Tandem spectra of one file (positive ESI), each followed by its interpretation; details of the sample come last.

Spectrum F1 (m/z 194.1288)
x: 58.065 int: 500 id: C3H8N+, x: 70.065 int: 103 id: C4H8N+, x: 72.081 int: 119 id: C4H10N+, x: 80.049 int: 38, x: 81.044 int: 928 id: C4H5N2+, x: 82.065 int: 56 id: C5H8N+, x: 83.060 int: 63 id: C4H7N2+, x: 95.060 int: 288 id: C5H7N2+ loss of C5H9NO, x: 96.081 int: 75 id: C6H10N+ loss of C4H6N2O, x: 99.055 int: 41 id: C4H7N2O+ loss of C6H9N, x: 100.076 int: 158 id: C5H10NO+ loss of C5H6N2, x: 107.049 int: 313 id: C7H7O+ loss of C3H9N3, x: 107.060 int: 126 id: C6H7N2+ loss of C4H9NO, x: 109.076 int: 608 id: C6H9N2+ loss of C4H7NO, x: 114.091 int: 70 id: C6H12NO+ loss of C4H4N2, x: 135.044 int: 1000, x: 194.130 int: 121 id: C10H16N3O+ precursor
ID: The ion is C10H16N3O+. This ion alone may not settle the call. RT = 0.7 min

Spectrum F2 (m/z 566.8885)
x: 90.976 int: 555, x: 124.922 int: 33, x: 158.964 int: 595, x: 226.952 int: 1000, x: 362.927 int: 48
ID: Reads as inorganic or metal-containing ion. RT = 0.8 min

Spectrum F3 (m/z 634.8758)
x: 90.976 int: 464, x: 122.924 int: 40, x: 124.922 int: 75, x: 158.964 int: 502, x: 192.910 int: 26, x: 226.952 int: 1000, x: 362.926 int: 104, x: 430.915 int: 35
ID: Reads as inorganic or metal-containing ion. RT = 0.8 min

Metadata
Organism: Amycolatopsis japonicum
MS platform: Orbitrap ID-X
Preparation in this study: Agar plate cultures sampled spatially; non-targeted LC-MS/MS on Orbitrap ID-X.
Genotype: EDDS gene deletion mutant
Setting: agar plate
Title: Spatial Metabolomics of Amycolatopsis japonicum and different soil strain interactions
